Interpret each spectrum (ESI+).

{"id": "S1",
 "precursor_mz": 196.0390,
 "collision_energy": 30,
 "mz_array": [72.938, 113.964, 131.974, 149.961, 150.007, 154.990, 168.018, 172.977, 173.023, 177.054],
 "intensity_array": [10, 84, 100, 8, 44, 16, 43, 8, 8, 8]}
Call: Reads as inorganic or metal-containing ion. It comes off at 7.9 min.

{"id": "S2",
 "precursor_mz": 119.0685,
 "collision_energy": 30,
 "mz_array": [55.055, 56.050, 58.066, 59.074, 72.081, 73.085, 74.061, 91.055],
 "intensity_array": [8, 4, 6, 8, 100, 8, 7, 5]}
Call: Tentative composition C8H8N+. The selected precursor is its M+1 isotope peak. The spectrum may be mixed. It comes off at 7.9 min.

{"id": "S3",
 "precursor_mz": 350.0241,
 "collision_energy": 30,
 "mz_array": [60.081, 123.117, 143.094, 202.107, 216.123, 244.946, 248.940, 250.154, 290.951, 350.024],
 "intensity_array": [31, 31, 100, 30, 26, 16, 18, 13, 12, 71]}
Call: Fragments with one fitting formula: 123.117 C9H15+. The spectrum may be mixed. It comes off at 7.9 min.

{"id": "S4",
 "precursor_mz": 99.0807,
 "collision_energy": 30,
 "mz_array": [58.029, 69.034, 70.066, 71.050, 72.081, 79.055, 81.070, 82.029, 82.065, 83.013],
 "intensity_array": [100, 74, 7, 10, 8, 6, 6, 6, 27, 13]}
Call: Fragments with one fitting formula: 81.070 C6H9+, 71.050 C4H7O+, 70.066 C4H8N+, 69.034 C4H5O+. The spectrum may be mixed. It comes off at 7.9 min.

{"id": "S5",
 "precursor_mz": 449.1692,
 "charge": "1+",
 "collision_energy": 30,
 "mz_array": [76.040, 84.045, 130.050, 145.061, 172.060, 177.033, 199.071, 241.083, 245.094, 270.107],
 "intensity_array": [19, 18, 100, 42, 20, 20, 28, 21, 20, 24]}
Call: Fragments with one fitting formula: 145.061 C5H9N2O3+, 130.050 C5H8NO3+, 84.045 C4H6NO+, 76.040 C2H6NO2+. Ranked ion formulas (unconfirmed): C17H29N4O8S+ 0.18. It comes off at 8.0 min.

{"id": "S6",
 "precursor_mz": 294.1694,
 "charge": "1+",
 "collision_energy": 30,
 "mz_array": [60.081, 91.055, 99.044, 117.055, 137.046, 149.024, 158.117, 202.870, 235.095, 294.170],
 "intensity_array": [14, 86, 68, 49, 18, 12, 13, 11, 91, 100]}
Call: Tentative composition C16H24NO4+. It comes off at 8.0 min.

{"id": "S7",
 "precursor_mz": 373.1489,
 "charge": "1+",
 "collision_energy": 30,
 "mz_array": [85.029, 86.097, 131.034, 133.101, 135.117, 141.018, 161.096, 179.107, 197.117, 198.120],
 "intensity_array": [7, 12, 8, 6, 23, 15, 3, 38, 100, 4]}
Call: Precursor loses C6H8O6 to 197.117. Fragments with one fitting formula: 135.117 C10H15+, 133.101 C10H13+, 131.034 C5H7O4+, 86.097 C5H12N+, 85.029 C4H5O2+. It comes off at 8.0 min.

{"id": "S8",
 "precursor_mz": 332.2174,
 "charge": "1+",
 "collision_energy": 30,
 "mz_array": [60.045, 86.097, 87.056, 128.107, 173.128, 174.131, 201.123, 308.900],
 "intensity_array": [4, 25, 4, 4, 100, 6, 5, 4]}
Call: Tentatively Ser-Ile-Leu, CCC(C)C(NC(=O)C(N)CO)C(=O)NC(CC(C)C)C(=O)O or a related isomer (C15H29N3O5, [M+H]+). Class: Carboxylic acids and derivatives. It comes off at 8.0 min.
Possible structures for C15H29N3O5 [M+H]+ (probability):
- Ser-Ile-Ile, CCC(C)C(NC(=O)C(NC(=O)C(N)CO)C(C)CC)C(=O)O: 0.16
- Ser-Ile-Leu, CCC(C)C(NC(=O)C(N)CO)C(=O)NC(CC(C)C)C(=O)O: 0.10
- Ser-Leu-Leu, CC(C)CC(NC(=O)C(CC(C)C)NC(=O)C(N)CO)C(=O)O: 0.04
- Ser-Leu-Ile, CCC(C)C(NC(=O)C(CC(C)C)NC(=O)C(N)CO)C(=O)O: 0.04
- not listed: 0.66

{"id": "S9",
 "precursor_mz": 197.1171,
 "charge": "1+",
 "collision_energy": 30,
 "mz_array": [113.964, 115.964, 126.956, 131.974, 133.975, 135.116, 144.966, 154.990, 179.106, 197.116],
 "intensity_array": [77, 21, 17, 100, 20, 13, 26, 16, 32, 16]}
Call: Precursor loses H2O to 179.106. Likely formula C11H16O3 ([M+H]+, ion C11H17O3+). Much of the strong signal is not assigned to this ion. The spectrum may be mixed. It comes off at 8.1 min.

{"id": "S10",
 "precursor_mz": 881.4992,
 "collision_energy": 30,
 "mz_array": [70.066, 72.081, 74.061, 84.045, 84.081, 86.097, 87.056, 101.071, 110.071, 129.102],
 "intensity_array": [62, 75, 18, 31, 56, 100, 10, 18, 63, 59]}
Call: Fragments with one fitting formula: 129.102 C6H13N2O+, 110.071 C5H8N3+, 86.097 C5H12N+, 72.081 C4H10N+, 70.066 C4H8N+. The spectrum may be mixed. It comes off at 8.1 min.

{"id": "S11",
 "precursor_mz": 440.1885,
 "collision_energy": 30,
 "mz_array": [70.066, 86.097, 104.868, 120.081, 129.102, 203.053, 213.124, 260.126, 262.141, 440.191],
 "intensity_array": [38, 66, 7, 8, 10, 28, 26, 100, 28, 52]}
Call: Precursor loses C6H12O6 to 260.126. Fragments with one fitting formula: 129.102 C6H13N2O+, 120.081 C8H10N+, 86.097 C5H12N+, 70.066 C4H8N+. It comes off at 8.2 min.

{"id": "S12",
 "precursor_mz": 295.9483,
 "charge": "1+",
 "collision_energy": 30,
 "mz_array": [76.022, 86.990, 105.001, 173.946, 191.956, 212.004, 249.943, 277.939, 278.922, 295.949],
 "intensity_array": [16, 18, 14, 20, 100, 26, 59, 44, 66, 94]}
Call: Reads as inorganic or metal-containing ion. It comes off at 8.2 min.

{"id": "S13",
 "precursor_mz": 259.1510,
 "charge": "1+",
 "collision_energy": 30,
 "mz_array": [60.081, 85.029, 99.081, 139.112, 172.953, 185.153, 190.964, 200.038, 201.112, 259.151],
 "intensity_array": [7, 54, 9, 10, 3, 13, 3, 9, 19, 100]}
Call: Fragments with one fitting formula: 60.081 C3H10N+. It comes off at 8.2 min.

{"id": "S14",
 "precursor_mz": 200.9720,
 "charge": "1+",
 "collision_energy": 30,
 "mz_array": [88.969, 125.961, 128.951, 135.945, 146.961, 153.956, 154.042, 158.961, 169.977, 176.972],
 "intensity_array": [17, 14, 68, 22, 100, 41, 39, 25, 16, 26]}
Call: Reads as inorganic or metal-containing ion. The spectrum may be mixed. It comes off at 8.2 min.

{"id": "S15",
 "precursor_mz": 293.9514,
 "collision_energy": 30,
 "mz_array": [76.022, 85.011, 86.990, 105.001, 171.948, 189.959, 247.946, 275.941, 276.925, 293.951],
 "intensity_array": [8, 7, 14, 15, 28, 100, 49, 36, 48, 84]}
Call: Reads as inorganic or metal-containing ion. It comes off at 8.3 min.

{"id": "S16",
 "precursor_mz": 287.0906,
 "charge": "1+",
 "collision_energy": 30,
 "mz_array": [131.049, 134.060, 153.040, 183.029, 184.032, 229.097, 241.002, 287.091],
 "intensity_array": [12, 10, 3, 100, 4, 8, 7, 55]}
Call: Ranked ion formulas (unconfirmed): C16H15O5+ 0.86. If right, neutral C16H14O5, [M+H]+. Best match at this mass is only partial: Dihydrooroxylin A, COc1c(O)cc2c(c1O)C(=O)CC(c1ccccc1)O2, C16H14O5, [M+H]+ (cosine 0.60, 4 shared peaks). It comes off at 8.3 min.

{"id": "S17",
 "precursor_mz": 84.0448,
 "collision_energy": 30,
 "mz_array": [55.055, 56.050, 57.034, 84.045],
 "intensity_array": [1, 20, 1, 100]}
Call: Precursor loses CO to 56.050. It comes off at 8.3 min.

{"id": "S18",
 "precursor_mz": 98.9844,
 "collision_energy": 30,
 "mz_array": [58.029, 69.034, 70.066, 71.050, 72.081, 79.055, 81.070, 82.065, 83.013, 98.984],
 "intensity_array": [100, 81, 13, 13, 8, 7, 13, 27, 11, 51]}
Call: Unassigned. The spectrum may be mixed. It comes off at 8.3 min.

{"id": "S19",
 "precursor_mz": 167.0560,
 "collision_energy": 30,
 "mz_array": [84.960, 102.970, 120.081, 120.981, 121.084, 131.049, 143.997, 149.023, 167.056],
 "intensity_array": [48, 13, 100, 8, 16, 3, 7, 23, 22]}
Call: Tentative composition C6H7N4O2+. This spectrum alone may not be enough to confirm it. Much of the strong signal is not assigned to this ion. The spectrum may be mixed. It comes off at 8.3 min.

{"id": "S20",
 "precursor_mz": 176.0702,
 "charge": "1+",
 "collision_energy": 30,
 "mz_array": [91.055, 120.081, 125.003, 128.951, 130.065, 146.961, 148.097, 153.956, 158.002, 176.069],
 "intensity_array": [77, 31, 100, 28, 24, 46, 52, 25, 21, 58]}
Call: Precursor loses CH2O2 to 130.065. Ion formula C10H10NO2+; adduct and structure open. Another ion of the same compound would help confirm this. It comes off at 8.4 min.

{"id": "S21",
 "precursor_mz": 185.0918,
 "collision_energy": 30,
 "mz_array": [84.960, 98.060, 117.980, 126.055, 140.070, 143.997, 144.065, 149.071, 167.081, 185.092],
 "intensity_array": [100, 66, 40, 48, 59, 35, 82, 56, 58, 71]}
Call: Precursor loses H2O to 167.081, 2 H2O to 149.071, CH3NO to 140.070. Ion formula C8H13N2O3+; adduct and structure open. The spectrum may be mixed. It comes off at 8.4 min.

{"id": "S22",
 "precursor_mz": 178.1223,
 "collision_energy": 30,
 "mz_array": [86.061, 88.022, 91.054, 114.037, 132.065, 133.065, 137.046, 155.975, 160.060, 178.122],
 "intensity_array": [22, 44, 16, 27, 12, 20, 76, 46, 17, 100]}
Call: Tentative composition C11H16NO+. This spectrum alone may not be enough to confirm it. The spectrum may be mixed. It comes off at 8.4 min.

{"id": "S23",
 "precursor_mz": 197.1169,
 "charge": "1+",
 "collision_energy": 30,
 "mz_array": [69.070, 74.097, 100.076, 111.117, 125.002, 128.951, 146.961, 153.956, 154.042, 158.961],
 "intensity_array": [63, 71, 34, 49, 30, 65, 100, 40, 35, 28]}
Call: Precursor loses C3H2O3 to 111.117. Tentative composition C11H17O3+. A better scan would help confirm this. Much of the strong signal is not assigned to this ion. The spectrum may be mixed. It comes off at 8.5 min.

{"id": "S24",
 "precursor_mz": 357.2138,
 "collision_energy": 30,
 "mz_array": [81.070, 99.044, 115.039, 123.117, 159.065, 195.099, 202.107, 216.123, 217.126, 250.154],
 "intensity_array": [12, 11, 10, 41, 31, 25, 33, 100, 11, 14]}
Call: Likely magnesium adduct ion: MgC17H34N2O2Cl+. It comes off at 8.5 min.

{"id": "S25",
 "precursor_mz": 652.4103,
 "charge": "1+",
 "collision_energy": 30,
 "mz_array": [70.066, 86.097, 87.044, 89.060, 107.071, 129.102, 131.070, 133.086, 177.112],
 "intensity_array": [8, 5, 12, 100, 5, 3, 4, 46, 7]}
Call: Likely HO-PEG14-OH, OCCOCCOCCOCCOCCOCCOCCOCCOCCOCCOCCOCCOCCOCCO (C28H58O15, [M+NH4]+). Class: Organooxygen compounds. It comes off at 8.6 min.
Possible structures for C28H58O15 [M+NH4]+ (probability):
- HO-PEG14-OH, OCCOCCOCCOCCOCCOCCOCCOCCOCCOCCOCCOCCOCCOCCO: 0.85
- not listed: 0.15

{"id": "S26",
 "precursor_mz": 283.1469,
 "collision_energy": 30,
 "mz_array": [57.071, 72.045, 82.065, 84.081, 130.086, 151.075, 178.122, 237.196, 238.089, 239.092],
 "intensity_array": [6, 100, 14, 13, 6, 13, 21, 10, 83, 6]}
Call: Precursor loses C2H7N to 238.089. Fragments with one fitting formula: 130.086 C6H12NO2+, 84.081 C5H10N+, 82.065 C5H8N+, 72.045 C3H6NO+. Ranked ion formulas (unconfirmed): C14H23N2O2S+ 0.76. If right, neutral C14H22N2O2S, [M+H]+. It comes off at 8.7 min.

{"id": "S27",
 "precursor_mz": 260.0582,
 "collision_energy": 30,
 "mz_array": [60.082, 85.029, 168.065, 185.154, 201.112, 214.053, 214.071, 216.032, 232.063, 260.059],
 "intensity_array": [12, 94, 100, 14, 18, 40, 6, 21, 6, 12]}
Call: Precursor loses CH2O2 to 214.053. Tentative composition C10H14NO5S+. It comes off at 8.7 min.

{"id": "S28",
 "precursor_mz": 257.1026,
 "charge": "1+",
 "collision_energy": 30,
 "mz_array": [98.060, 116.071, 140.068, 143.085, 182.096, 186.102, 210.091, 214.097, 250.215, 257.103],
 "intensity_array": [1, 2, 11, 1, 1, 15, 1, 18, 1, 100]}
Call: Precursor loses HNCO to 214.097. Likely Lumiflavin, Cc1cc2nc3c(O)nc(=O)nc-3n(C)c2cc1C (C13H12N4O2, [M+H]+). Class: Pteridines and derivatives. It comes off at 8.7 min.
Possible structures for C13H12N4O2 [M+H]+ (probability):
- Lumiflavin, Cc1cc2nc3c(O)nc(=O)nc-3n(C)c2cc1C: 0.79
- not listed: 0.21

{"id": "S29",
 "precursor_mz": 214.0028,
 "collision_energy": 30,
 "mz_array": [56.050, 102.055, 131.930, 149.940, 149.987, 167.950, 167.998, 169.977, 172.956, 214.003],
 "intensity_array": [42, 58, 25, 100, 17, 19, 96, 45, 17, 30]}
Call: Precursor loses CH2O2 to 167.998, CH2O2 + H2O to 149.987. It comes off at 8.7 min.

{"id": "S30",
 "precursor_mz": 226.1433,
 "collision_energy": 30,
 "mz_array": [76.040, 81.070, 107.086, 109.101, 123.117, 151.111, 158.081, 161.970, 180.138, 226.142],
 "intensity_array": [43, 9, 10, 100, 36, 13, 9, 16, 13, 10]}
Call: Precursor loses CH2O2 to 180.138, C2H5NO2 to 151.111. Likely formula C12H19NO3 ([M+H]+, ion C12H20NO3+). It comes off at 8.8 min.
Possible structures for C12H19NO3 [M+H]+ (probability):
- 2-(3,7-dimethylocta-2,6-dienoylamino)acetic acid, CC(C)=CCCC(C)=CC(=O)NCC(=O)O (in silico): 0.06
- not listed: 0.94

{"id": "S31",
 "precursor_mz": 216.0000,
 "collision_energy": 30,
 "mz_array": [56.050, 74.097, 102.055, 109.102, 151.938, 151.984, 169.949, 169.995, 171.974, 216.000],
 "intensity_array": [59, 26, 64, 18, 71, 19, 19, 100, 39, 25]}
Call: Precursor loses CH2O2 to 169.995, CH2O2 + H2O to 151.984. It comes off at 8.8 min.

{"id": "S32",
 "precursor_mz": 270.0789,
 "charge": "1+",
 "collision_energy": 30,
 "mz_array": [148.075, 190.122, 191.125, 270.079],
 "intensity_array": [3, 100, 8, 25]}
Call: Precursor loses SO3 to 190.122. Ranked ion formulas (unconfirmed): C12H16NO4S+ 0.71. It comes off at 8.8 min.

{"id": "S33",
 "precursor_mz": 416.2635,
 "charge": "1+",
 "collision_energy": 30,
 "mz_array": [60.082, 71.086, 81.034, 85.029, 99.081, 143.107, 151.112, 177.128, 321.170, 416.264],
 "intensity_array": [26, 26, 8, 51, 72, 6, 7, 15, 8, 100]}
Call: Fragments with one fitting formula: 151.112 C10H15O+, 143.107 C8H15O2+, 99.081 C6H11O+, 85.029 C4H5O2+, 81.034 C5H5O+. It comes off at 8.8 min.

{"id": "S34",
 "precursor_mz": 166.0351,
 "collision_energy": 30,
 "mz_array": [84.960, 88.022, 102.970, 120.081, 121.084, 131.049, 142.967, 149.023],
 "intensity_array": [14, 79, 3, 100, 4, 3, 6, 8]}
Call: Not annotated. The spectrum may be mixed. It comes off at 8.9 min.

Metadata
Sample origin: Mus musculus
Instrument: Thermo Q Exactive Orbitrap
Study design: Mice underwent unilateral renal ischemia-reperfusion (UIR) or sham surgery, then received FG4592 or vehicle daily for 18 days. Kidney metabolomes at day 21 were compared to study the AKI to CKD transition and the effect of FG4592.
Treatment: unilateral ischemia-reperfusion (UIR)
Time: day 21 after surgery
Method: positive mode
Material: kidney
Strain: C57BL/6
Data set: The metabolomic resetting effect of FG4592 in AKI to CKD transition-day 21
